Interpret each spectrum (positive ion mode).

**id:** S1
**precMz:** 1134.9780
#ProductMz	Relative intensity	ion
369.3516	321	C27H45+
429.3725	154	C29H49O2+
669.5628	44	C42H78KO3+
687.5712	62	C42H80KO4+
1099.9399	129	C71H128KO5+ loss of H2O + NH3
1117.9493	970	C71H130KO6+ loss of NH3
1134.9749	999	C71H133KNO6+ precursor
Call: Best ion formula, uncertain: C71H133KNO6+. This ion alone may not settle the call. (p = 0.82). Elutes at 12.5 min.

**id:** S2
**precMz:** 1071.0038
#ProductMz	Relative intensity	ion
573.4806	6
575.5008	15
601.5179	129	C39H69O4+
663.4520	7
771.7204	142	C51H95O4+
773.7357	166	C51H97O4+
775.7446	5
797.7329	17
799.7491	8
1053.9698	28
1071.0000	999	C69H132NO6+ precursor
Call: C69H132NO6+; most likely C69H128O6 as [M+NH4]+. No structure assigned. Class: Glycerolipids. (p = 0.90). Elutes at 12.5 min.

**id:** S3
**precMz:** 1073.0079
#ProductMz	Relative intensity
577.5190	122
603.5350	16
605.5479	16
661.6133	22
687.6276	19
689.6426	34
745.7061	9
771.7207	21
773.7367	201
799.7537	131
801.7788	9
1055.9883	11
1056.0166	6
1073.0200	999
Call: Best ion formula, uncertain: C69H132NO6+. Elutes at 12.7 min.

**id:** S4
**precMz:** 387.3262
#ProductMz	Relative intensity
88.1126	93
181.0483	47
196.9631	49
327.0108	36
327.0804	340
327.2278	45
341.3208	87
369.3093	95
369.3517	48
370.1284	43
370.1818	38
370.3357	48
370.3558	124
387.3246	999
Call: Neutral losses: CH2O2 to 341.3208. By mass alone: 88.1126 C5H14N+. Elutes at 12.9 min.

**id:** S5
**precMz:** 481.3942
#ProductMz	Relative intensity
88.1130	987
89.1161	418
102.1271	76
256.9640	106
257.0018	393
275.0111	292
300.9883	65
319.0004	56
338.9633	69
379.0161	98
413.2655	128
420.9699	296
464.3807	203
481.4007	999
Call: By mass alone: 102.1271 C6H16N+, 88.1130 C5H14N+. Elutes at 13.0 min.

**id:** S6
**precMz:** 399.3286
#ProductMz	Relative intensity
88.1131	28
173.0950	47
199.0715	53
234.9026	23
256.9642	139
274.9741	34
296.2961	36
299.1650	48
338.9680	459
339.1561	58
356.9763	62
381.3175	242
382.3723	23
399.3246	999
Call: Neutral losses: H2O to 381.3175. By mass alone: 88.1131 C5H14N+. Elutes at 13.2 min.

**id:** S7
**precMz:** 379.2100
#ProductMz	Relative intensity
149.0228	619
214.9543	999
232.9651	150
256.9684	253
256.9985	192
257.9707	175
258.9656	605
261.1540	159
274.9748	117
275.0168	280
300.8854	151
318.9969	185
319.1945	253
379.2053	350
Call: No confident match or formula. Elutes at 14.0 min.

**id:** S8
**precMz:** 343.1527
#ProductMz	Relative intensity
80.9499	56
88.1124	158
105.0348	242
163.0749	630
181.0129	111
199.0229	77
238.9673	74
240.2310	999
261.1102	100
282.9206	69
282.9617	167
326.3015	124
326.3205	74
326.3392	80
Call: By mass alone: 88.1124 C5H14N+. Elutes at 14.2 min.

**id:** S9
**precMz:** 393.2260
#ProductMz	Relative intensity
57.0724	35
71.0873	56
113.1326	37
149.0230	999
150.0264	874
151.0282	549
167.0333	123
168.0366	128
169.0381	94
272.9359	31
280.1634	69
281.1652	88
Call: Best ion formula, uncertain: C22H33O6+. The call may need more than this one scan. Elutes at 14.7 min.

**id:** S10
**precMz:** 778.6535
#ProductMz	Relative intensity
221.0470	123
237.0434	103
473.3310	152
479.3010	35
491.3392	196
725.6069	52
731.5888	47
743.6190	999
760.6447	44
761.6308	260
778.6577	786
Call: Neutral losses: NH3 to 761.6308, H2O + NH3 to 743.6190. Elutes at 15.4 min.

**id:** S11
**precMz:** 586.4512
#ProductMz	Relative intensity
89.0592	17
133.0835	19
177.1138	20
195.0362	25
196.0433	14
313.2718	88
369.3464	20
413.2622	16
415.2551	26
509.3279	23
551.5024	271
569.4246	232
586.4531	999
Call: Best ion formula, uncertain: C29H64NO10+. The call may need more than this one scan. Elutes at 15.4 min.

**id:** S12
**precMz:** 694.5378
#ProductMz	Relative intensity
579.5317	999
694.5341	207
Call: Best ion formula, uncertain: C37H77NO8P+. This scan alone may not settle the call. Elutes at 15.7 min.

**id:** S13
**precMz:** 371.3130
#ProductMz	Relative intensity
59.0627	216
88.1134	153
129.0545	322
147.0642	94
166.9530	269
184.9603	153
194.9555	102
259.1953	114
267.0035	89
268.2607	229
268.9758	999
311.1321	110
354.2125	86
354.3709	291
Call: Best ion formula, uncertain: C22H43O4+. This scan alone may not settle the call. Elutes at 15.7 min.

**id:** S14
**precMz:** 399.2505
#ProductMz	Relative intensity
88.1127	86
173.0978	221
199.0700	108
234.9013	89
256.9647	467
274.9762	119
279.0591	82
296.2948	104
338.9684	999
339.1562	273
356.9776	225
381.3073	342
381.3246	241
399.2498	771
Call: Best ion formula, uncertain: C18H40O7P+. The call may need more than this one scan. Elutes at 15.8 min.

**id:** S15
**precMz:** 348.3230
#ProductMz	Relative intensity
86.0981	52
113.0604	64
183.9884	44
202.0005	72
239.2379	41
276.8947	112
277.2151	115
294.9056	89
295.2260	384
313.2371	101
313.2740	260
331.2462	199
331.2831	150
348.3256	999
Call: By mass alone: 113.0604 C6H9O2+. Elutes at 15.9 min.

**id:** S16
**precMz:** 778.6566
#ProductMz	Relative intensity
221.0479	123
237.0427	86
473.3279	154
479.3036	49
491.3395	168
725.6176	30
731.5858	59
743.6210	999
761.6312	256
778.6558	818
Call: Neutral losses: NH3 to 761.6312, H2O + NH3 to 743.6210. Elutes at 16.1 min.

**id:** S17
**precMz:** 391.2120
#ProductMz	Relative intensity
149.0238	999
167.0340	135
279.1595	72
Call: Formula candidates: C22H31O6+, score 0.45. Elutes at 16.6 min.

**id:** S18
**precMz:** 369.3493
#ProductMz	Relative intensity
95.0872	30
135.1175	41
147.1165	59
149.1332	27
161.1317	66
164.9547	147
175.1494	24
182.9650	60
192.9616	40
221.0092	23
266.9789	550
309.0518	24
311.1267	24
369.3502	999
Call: Best ion formula, uncertain: C27H45+. The call may need more than this one scan. Elutes at 16.6 min.

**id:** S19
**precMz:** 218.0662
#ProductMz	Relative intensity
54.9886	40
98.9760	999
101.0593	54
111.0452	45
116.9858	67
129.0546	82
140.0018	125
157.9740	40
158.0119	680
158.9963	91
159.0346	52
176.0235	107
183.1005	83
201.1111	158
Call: Probably not a sample metabolite as such: calcium adduct ion, CaC5H17NO4Na+. (p = 0.55). Elutes at 17.0 min.

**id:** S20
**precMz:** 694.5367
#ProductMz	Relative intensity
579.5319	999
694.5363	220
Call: Best ion formula, uncertain: C37H77NO8P+. This ion alone may not settle the call. Elutes at 17.2 min.

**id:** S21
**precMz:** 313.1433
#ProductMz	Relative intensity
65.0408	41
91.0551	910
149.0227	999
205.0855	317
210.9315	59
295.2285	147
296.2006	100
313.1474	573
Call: Formula candidates: C19H21O4+, score 0.85. Top candidate: [M+H]+ of C19H20O4. Under C19H21O4+: fragments: 205.0855 C12H13O3+, 149.0227 C8H5O3+, 91.0551 C7H7+. Elutes at 17.9 min.

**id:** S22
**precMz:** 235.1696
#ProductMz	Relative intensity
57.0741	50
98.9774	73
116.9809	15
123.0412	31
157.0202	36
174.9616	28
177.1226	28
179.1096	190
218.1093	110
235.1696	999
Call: Best ion formula, uncertain: C15H23O2+. This scan alone may not settle the call. Elutes at 18.0 min.

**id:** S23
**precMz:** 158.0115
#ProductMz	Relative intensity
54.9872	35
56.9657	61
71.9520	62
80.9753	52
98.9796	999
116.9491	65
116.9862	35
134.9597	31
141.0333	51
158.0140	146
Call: Reads as inorganic or metal-containing ion. (p = 0.80). Elutes at 18.1 min.

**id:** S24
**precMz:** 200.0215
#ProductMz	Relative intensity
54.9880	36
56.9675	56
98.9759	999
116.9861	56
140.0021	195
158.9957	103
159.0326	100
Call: Probably not a sample metabolite as such: calcium adduct ion, CaC6H10NO4+. (p = 0.80). Elutes at 18.1 min.

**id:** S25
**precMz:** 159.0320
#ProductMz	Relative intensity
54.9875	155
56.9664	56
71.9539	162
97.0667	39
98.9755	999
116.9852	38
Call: Reads as inorganic or metal-containing ion. (p = 0.80). Elutes at 18.2 min.

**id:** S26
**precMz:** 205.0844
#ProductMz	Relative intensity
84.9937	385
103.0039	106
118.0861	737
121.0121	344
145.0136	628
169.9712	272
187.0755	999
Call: Neutral losses: H2O to 187.0755. By mass alone: 103.0039 C3H3O4+. Elutes at 18.2 min.

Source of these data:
Source: Rattus norvegicus
This injection: material: plasma; feeding state: Fed; time: 52 weeks of diet; genotype: low capacity runner; method: reversed phase LC-QTOF; treatment: ad libitum feeding
Dataset: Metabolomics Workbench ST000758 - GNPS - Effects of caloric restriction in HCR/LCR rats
